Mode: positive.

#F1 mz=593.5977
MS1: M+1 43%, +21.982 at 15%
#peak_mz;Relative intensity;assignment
57.9240;40;
76.0620;47;
92.0100;82;
309.3251;293;C20H41N2+
310.3101;999;C20H40NO+
327.3362;204;C20H43N2O+
369.2085;59;
[M+H]+ of C38H76N2O2; probably CCCCCCCCCCCCCCCCCC(=O)NCCNC(=O)CCCCCCCCCCCCCCCCC or a near isomer. Class: Fatty Acyls. (p = 0.74). Retention 22.4 min. CE 30.
Possible structures for C38H76N2O2 [M+H]+ (probability): CCCCCCCCCCCCCCCCCC(=O)NCCNC(=O)CCCCCCCCCCCCCCCCC 74%; other 26%

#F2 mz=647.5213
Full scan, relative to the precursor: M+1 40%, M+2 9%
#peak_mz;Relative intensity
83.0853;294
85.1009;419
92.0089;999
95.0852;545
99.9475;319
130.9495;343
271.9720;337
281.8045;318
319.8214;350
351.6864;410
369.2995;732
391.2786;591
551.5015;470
The ion is C38H72NaO6+. Another ion of the same compound would help confirm this. Retention 22.4 min. CE 30.

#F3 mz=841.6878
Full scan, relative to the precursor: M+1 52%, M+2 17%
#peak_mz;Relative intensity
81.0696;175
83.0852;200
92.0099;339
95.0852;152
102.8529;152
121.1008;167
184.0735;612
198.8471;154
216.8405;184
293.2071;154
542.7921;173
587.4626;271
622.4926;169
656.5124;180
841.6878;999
Low-mass fragments fit 121.1008 C9H13+, 95.0852 C7H11+, 83.0852 C6H11+, 81.0696 C6H9+. Formula: undetermined. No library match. Retention 22.4 min. CE 30.

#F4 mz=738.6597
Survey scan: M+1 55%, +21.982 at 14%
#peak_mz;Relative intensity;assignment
57.0701;57;C4H9+
74.0963;999;
88.1119;60;
92.0069;28;
Ion formula probably C45H88NO6+. (p = 0.72). Retention 22.4 min. CE 30.

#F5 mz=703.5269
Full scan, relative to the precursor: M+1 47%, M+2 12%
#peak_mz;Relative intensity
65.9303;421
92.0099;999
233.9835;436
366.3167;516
The ion is C41H76KO6+. Another ion of the same compound would help confirm this. Much of the strong signal is not assigned to this ion. Retention 22.4 min. CE 30.

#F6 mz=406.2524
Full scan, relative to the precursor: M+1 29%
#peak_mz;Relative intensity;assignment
119.0853;15;C9H11+
196.1118;21;C14H14N+
216.1816;9;
229.9128;10;
251.0379;10;
406.2508;999;C30H32N+ (precursor)
[M+H]+ of C30H31N; best candidate, uncertain: diAMS, CC(C)(c1ccccc1)c1ccc(Nc2ccc(C(C)(C)c3ccccc3)cc2)cc1. (p = 0.68). Retention 22.4 min. CE 30.
Possible structures for C30H31N [M+H]+ (probability): diAMS, CC(C)(c1ccccc1)c1ccc(Nc2ccc(C(C)(C)c3ccccc3)cc2)cc1 68%; 3-methyl-N,N-bis(4-methylphenyl)-4-(3-phenylpropyl)aniline, Cc1ccc(N(c2ccc(C)cc2)c2ccc(CCCc3ccccc3)c(C)c2)cc1 5%; CC(C)(c1ccccc1)c1ccc(Nc2cccc(C(C)(C)c3ccccc3)c2)cc1 4%; other 23%

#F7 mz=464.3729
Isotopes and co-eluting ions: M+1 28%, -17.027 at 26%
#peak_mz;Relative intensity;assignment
57.0700;26;
74.0963;999;C4H12N+
149.0227;31;
Ion formula probably C28H50NO4+. (p = 0.78). Retention 22.5 min. CE 30.

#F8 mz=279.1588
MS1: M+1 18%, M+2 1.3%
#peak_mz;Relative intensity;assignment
57.0700;56;C4H9+
71.0853;53;C5H11+
149.0228;999;C8H5O3+ (loss of C8H18O)
167.0334;40;
[M+H]+ of C16H22O4; best candidate, uncertain: MEHP, CCCCC(CC)COC(=O)c1ccccc1C(=O)O. Class: Benzene and substituted derivatives. (p = 0.67). Retention 22.5 min. CE 30.
Possible structures for C16H22O4 [M+H]+ (probability): MEHP, CCCCC(CC)COC(=O)c1ccccc1C(=O)O 67%; Octyl hydrogen phthalate, CCCCCCCCOC(=O)c1ccccc1C(=O)O 4%; other 29%

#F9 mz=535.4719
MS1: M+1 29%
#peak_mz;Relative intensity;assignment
55.0544;270;C4H7+
57.0700;845;C4H9+
67.0541;559;C5H7+
69.0697;591;C5H9+
71.0854;804;C5H11+
81.0695;966;C6H9+
83.0855;433;C6H11+
85.1010;522;C6H13+
88.1117;512;
95.0854;999;C7H11+
97.1010;460;C7H13+
109.1009;546;C8H13+
121.1011;565;C9H13+
123.1171;208;C9H15+
135.1157;207;C10H15+
231.1029;235;
460.9125;225;
535.4691;822;C34H63O4+ (precursor)
C34H63O4+; most likely C34H64O5 as [M+H-H2O]+. No structure assigned. Class: Glycerolipids. (p = 0.78). Retention 22.5 min. CE 30.

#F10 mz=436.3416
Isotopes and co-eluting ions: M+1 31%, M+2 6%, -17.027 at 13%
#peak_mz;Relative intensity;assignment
57.0700;84;C4H9+
71.0854;137;C5H11+
92.0089;23;
149.0228;999;C8H5O3+
167.0332;145;C8H7O4+
C26H46NO4+; most likely C26H42O4 as [M+NH4]+. No structure assigned. Class: Benzene and substituted derivatives. (p = 0.93). Retention 22.5 min. CE 30.
Possible structures for C26H42O4 [M+NH4]+ (probability): Dinonyl phthalate, CCCCCCCCCOC(=O)c1ccccc1C(=O)OCCCCCCCCC 11%; Octyl decyl phthalate, CCCCCCCCCCOC(=O)c1ccccc1C(=O)OCCCCCCCC 5%; 1-O-heptyl 2-O-undecyl benzene-1,2-dicarboxylate, CCCCCCCCCCCOC(=O)c1ccccc1C(=O)OCCCCCCC 4%; bis(2-ethylheptyl) benzene-1,2-dicarboxylate, CCCCCC(CC)COC(=O)c1ccccc1C(=O)OCC(CC)CCCCC 3%; other 77%

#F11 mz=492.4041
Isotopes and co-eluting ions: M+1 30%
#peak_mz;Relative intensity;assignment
60.0807;33;
85.1010;42;C6H13+
102.1274;999;
Ion formula probably C30H54NO4+. (p = 0.81). Retention 22.5 min. CE 30.

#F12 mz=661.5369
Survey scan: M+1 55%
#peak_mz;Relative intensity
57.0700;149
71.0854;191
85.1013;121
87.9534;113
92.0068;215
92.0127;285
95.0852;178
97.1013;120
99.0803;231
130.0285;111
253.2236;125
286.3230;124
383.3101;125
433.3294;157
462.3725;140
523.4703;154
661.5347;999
The ion is C39H74NaO6+. This scan alone may not settle the call. Retention 22.5 min. CE 30.

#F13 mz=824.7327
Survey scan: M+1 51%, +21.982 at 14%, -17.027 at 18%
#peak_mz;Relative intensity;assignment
67.0543;124;C5H7+
69.0700;189;C5H9+
71.0857;230;C5H11+
81.0701;292;C6H9+
83.0855;255;C6H11+
85.1013;123;C6H13+
95.0851;464;C7H11+
97.1010;225;C7H13+
109.1014;246;C8H13+
121.1011;153;C9H13+
123.1169;184;C9H15+
149.1326;129;C11H17+
228.1474;104;
533.4535;156;
535.4719;999;C34H63O4+
547.4683;428;
549.4869;299;C35H65O4+
551.4290;153;
Ion formula probably C50H98NO7+. Retention 22.5 min. CE 30.

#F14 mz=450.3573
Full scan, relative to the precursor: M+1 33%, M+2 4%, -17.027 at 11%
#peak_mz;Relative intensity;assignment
60.0807;999;C3H10N+
92.0075;23;
92.0119;21;
149.0227;88;C8H5O3+
The ion is C27H48NO4+. This scan alone may not settle the call. (p = 0.95). Retention 22.5 min. CE 30.

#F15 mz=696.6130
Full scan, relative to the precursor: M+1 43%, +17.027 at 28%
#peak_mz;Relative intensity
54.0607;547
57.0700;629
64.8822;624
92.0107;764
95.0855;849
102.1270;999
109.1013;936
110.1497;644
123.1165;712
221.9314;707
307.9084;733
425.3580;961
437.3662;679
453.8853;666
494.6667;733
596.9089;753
Ion formula probably C42H82NO6+. Much of the strong signal is not assigned to this ion. Retention 22.5 min. CE 30.

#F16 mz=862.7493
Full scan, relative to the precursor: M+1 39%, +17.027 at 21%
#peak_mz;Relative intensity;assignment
81.0698;582;C6H9+
83.0854;425;C6H11+
92.0089;253;
93.0696;243;C7H9+
95.0855;676;C7H11+
102.1270;320;
119.0009;249;
121.1009;475;C9H13+
123.1165;295;C9H15+
303.2211;323;
547.4695;999;C35H63O4+
549.4869;308;C35H65O4+
554.8903;277;
591.4941;614;
642.4786;315;
672.2556;315;
713.7469;266;
806.3951;285;
The ion is C53H100NO7+. Class: Glycerolipids. This scan alone may not settle the call. (p = 0.93). Retention 22.5 min. CE 30.

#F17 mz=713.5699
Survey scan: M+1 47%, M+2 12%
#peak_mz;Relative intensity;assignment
57.0700;167;C4H9+
67.0543;82;C5H7+
71.0491;94;C4H7O+
71.0857;105;C5H11+
74.0962;516;
92.0089;198;
95.0861;123;C7H11+
111.1164;90;C8H15+
113.9962;101;
121.1010;113;C9H13+
135.1166;115;C10H15+
163.1410;111;
409.3311;203;C25H45O4+
431.3113;302;C25H44NaO4+
694.4240;120;
710.4830;105;
713.5664;999;C43H78NaO6+ (precursor)
The ion is C43H78NaO6+. Class: Glycerolipids. Another ion of the same compound would help confirm this. (p = 0.98). Retention 22.5 min. CE 30.

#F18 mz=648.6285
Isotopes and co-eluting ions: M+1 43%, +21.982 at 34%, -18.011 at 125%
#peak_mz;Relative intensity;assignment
92.0110;23;
250.2514;102;C17H32N+
262.2527;999;C18H32N+
264.2674;57;C18H34N+
280.2626;120;C18H34NO+
Tentatively the lipid Cer 42:2;O2 (C42H81NO3, [M+H]+). (p = 0.61). Retention 22.5 min. CE 30.

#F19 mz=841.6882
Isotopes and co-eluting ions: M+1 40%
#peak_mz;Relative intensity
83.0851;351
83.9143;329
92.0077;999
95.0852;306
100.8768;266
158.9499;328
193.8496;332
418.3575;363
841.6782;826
Ion formula probably C51H94NaO7+. Another ion of the same compound would help confirm this. Retention 22.5 min. CE 30.

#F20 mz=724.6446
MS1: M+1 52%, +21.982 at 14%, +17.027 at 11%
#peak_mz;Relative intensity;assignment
60.0809;999;C3H10N+
64.0744;25;
67.0541;21;
87.0249;26;
92.0111;93;
134.9847;29;
144.8549;25;
382.0769;28;
398.1479;28;
518.1656;26;
604.8881;32;
722.1543;30;
Ion formula probably C44H86NO6+. This scan alone may not settle the call. (p = 0.75). Retention 22.5 min. CE 30.

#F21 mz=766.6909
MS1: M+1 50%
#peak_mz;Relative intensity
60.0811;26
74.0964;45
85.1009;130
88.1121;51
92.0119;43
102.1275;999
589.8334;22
Low-mass fragments fit 102.1275 C6H16N+, 88.1121 C5H14N+, 85.1009 C6H13+. Formula: undetermined. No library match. Retention 22.5 min. CE 30.

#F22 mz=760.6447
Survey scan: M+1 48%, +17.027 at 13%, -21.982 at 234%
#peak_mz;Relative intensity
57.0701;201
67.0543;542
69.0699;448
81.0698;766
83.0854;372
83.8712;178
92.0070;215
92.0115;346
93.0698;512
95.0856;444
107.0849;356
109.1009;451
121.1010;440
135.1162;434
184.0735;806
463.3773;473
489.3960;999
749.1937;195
Low-mass fragments fit 135.1162 C10H15+, 121.1010 C9H13+, 109.1009 C8H13+, 107.0849 C8H11+, 95.0856 C7H11+, 93.0698 C7H9+, 83.0854 C6H11+, 81.0698 C6H9+, 69.0699 C5H9+, 67.0543 C5H7+, 57.0701 C4H9+. Formula: undetermined. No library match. Retention 22.5 min. CE 30.

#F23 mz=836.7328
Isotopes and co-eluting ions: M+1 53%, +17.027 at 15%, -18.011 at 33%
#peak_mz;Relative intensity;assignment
67.0544;468;C5H7+
69.0700;654;C5H9+
81.0698;519;C6H9+
83.0855;460;C6H11+
85.1010;309;C6H13+
95.0856;955;C7H11+
97.1015;469;C7H13+
107.0845;325;C8H11+
109.1013;510;C8H13+
121.1009;316;C9H13+
123.1165;523;C9H15+
135.1166;468;C10H15+
545.4531;541;
547.4713;565;C35H63O4+
549.4856;999;C35H65O4+
562.9721;302;
716.5555;319;
757.9946;316;
C51H98NO7+; most likely C51H94O7 as [M+NH4]+. No structure assigned. Class: Glycerolipids. (p = 0.75). Retention 22.5 min. CE 30.

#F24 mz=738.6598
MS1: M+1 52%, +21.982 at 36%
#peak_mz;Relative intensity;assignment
57.0700;71;C4H9+
74.0963;999;
92.0078;29;
Ion formula probably C45H88NO6+. This scan alone may not settle the call. (p = 0.71). Retention 22.5 min. CE 30.

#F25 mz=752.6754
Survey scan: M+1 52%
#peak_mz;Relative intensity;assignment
71.0855;45;C5H11+
74.0963;24;
88.1120;999;
Ion formula probably C46H90NO6+. (p = 0.79). Retention 22.6 min. CE 30.

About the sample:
Source: Mus musculus
Instrument: Thermo Q Exactive Orbitrap
Strain: 3T3-L1
Time: 96 h
Treatment: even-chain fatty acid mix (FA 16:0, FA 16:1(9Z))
Dose: 100 uM
Genotype: wild type
Material: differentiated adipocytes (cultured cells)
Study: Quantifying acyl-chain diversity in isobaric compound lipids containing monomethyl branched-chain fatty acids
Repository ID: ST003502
